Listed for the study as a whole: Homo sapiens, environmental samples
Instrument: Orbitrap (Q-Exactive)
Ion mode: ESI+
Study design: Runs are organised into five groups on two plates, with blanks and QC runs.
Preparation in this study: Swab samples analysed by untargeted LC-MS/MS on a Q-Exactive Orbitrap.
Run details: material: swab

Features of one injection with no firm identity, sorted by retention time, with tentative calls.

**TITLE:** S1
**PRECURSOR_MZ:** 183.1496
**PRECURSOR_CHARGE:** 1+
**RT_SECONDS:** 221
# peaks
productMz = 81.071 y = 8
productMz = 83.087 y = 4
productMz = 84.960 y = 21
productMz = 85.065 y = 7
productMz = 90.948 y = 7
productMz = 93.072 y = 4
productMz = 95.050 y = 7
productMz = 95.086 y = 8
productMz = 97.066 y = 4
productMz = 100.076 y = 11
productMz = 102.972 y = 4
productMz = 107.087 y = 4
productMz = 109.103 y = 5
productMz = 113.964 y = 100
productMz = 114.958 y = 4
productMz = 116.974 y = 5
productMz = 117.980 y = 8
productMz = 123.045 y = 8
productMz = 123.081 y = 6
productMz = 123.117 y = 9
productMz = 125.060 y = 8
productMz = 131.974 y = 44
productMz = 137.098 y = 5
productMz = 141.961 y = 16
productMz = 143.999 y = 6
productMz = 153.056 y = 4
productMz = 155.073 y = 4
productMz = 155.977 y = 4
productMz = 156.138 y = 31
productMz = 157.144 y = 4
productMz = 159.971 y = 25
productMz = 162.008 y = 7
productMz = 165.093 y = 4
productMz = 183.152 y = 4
Tentative composition C10H19N2O+. This scan alone may not settle the call. Some main peaks are unassigned, so the spectrum may be mixed.

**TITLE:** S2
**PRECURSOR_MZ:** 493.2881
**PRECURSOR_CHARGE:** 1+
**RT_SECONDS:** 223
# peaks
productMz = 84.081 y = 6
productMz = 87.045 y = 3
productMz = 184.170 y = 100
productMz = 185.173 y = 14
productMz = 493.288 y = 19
Tentative composition C24H42N2NaO7+. This scan alone may not settle the call.
Assigned peaks: m/z 84.081 C5H10N+ | m/z 184.170 C11H22NO+ | m/z 493.288 C24H42N2NaO7+ (precursor)

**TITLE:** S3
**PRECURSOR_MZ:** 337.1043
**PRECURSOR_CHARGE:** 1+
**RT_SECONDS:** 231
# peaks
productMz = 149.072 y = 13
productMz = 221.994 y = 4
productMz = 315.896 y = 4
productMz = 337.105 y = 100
Tentative composition C18H18NaO5+. Another ion of the same compound would help confirm this.

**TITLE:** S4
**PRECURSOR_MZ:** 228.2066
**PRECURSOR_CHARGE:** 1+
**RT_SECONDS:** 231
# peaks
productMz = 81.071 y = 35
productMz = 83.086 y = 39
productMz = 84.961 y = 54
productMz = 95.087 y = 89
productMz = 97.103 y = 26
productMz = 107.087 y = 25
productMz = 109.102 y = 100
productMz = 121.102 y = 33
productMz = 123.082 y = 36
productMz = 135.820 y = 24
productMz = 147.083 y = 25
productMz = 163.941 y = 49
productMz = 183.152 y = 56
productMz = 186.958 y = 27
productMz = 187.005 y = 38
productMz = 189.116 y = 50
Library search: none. No confident formula. By mass alone: 109.102 C8H13+, 83.086 C6H11+.

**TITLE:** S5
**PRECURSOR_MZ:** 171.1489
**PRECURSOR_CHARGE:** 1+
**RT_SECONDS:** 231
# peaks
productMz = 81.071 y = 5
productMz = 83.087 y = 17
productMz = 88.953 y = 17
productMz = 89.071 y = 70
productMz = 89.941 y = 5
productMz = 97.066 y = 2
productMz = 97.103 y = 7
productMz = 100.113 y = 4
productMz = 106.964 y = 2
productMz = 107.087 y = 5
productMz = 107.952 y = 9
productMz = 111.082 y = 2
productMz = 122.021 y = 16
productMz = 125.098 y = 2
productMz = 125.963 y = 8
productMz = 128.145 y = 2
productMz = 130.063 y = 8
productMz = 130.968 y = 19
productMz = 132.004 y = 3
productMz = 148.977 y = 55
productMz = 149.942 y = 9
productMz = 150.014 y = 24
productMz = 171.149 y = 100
Tentative composition C9H19N2O+.

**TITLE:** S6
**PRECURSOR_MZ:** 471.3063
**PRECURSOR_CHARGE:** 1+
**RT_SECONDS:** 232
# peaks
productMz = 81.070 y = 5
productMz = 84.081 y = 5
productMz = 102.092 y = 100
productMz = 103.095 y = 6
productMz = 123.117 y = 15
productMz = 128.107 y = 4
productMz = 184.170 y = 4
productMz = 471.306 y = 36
Tentative composition C24H43N2O7+.
Assigned peaks: m/z 81.070 C6H9+ | m/z 84.081 C5H10N+ | m/z 102.092 C5H12NO+ | m/z 123.117 C9H15+ | m/z 471.306 C24H43N2O7+ (precursor)

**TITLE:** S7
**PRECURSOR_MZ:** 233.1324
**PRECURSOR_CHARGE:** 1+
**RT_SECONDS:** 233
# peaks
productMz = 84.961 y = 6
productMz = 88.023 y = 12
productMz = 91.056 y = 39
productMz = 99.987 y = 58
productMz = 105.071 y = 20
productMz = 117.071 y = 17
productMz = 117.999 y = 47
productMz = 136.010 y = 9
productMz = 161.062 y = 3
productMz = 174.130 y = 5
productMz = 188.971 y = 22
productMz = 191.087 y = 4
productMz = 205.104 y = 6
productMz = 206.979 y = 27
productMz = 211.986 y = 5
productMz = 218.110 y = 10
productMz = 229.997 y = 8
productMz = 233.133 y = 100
Composition C18H17+; not identified further. This scan alone may not settle the call.

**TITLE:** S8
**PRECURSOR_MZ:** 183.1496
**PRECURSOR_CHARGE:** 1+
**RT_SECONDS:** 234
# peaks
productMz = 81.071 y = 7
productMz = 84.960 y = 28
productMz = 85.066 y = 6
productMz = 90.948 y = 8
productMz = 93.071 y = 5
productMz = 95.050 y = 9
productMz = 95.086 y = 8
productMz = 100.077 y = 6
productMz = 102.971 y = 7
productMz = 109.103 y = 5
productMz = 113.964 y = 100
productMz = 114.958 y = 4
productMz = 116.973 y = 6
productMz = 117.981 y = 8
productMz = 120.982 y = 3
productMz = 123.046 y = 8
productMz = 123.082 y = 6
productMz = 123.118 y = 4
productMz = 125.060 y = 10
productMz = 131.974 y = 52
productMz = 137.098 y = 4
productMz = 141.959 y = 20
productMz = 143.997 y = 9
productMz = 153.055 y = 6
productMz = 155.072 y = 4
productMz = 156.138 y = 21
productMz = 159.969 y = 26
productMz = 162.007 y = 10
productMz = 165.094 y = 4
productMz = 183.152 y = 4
Tentative composition C10H19N2O+. This spectrum alone may not be enough to confirm it. Some main peaks are unassigned, so the spectrum may be mixed.

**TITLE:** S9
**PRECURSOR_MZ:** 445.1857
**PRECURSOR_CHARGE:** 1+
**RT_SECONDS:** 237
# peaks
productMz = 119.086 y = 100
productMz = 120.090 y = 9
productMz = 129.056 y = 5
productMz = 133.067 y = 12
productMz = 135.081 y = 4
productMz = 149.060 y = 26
C24H29O8+; most likely C24H28O8 as [M+H]+. No structure assigned.
Assigned peaks: m/z 119.086 C9H11+ | m/z 129.056 C6H9O3+ | m/z 135.081 C9H11O+ | m/z 149.060 C9H9O2+

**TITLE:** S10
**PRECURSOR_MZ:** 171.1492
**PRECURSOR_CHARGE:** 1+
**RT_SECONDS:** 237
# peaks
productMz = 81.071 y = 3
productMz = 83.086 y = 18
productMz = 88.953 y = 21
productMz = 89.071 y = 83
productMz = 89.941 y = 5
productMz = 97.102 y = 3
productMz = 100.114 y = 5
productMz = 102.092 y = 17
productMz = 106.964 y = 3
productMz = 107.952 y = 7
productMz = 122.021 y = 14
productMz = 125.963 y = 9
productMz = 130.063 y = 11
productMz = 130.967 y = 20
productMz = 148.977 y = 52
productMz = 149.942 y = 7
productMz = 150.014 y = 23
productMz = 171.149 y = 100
Composition C9H19N2O+; not identified further. This scan alone may not settle the call.

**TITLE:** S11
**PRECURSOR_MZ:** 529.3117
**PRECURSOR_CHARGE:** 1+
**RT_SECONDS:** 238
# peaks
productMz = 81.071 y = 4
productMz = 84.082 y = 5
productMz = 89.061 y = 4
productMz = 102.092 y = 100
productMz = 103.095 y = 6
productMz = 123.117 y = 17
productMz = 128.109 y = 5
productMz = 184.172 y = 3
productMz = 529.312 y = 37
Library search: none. Tentative formulas, best first: C26H45N2O9+ (50% of fragment height). By mass alone: 123.117 C9H15+, 102.092 C5H12NO+.

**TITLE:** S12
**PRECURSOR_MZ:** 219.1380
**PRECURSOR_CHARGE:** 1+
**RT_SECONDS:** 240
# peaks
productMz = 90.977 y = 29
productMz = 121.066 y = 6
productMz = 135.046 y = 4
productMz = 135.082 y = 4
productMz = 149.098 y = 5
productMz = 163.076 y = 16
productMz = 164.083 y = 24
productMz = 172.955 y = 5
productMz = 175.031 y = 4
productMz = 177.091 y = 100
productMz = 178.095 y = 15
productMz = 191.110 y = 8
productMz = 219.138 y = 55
C14H19O2+; most likely C14H18O2 as [M+H]+. No structure assigned.
Assigned peaks: m/z 163.076 C10H11O2+ (C4H8 lost) | m/z 164.083 C10H12O2+• | m/z 177.091 C11H13O2+ (C3H6 lost) | m/z 219.138 C14H19O2+ (precursor)
Ranked candidates for C14H18O2 [M+H]+: 2,2,7,7-tetramethyl-3,6-dihydrofuro[3,2-g][1]benzofuran, CC1(C)Cc2ccc3c(c2O1)OC(C)(C)C3 22% | 2,2-dimethyl-7-(2-methylprop-2-enoxy)-3H-1-benzofuran, C=C(C)COc1cccc2c1OC(C)(C)C2 16% | 3,8-dimethyl-2,3,4,7,8,9-hexahydropyrano[2,3-g]chromene, CC1COc2cc3c(cc2C1)OCC(C)C3 6% | none of these 56%

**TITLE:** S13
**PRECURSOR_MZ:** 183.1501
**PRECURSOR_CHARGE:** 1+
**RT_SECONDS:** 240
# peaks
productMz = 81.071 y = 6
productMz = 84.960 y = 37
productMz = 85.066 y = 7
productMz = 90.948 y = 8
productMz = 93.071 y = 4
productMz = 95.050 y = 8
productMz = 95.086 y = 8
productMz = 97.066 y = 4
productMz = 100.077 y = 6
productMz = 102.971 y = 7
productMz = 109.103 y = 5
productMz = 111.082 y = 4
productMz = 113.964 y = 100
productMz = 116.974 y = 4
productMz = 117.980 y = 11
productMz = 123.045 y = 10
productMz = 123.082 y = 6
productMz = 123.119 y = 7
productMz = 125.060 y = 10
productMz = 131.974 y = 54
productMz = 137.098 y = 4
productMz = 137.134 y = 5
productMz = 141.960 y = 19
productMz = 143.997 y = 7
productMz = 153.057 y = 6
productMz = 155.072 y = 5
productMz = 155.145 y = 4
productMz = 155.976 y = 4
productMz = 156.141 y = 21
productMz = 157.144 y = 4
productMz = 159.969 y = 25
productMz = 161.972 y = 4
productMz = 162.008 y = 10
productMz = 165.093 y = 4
Tentative composition C10H19N2O+. This spectrum alone may not be enough to confirm it. Some main peaks are unassigned, so the spectrum may be mixed.

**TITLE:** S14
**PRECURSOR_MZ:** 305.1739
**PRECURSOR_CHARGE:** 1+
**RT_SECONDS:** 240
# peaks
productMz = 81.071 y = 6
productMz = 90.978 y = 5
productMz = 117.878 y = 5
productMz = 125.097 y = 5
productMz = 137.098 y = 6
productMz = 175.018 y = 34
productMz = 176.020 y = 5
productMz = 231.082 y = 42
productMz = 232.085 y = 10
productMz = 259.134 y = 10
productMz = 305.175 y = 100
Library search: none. No confident formula. By mass alone: 125.097 C8H13O+, 81.071 C6H9+.

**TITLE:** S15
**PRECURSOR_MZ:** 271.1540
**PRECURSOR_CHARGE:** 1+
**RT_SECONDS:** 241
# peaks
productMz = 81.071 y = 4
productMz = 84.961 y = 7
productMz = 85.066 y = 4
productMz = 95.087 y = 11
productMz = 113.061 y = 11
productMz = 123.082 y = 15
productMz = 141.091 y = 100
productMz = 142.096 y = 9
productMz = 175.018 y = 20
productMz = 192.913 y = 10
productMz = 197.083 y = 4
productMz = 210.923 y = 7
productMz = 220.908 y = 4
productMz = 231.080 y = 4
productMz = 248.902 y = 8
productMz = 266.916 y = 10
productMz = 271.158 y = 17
C14H23O5+; most likely C14H22O5 as [M+H]+. No structure assigned. This scan alone may not settle the call.
Assigned peaks: m/z 81.071 C6H9+ | m/z 85.066 C5H9O+ | m/z 141.091 C8H13O2+ | m/z 271.158 C14H23O5+ (precursor)

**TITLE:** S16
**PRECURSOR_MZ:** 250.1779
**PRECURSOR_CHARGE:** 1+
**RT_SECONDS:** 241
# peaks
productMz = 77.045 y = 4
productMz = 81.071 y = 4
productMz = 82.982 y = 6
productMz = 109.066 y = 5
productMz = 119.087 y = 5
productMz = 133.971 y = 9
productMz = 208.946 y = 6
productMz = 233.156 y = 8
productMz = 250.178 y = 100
Composition C13H25NNaO2+; not identified further. Another ion of the same compound would help confirm this.
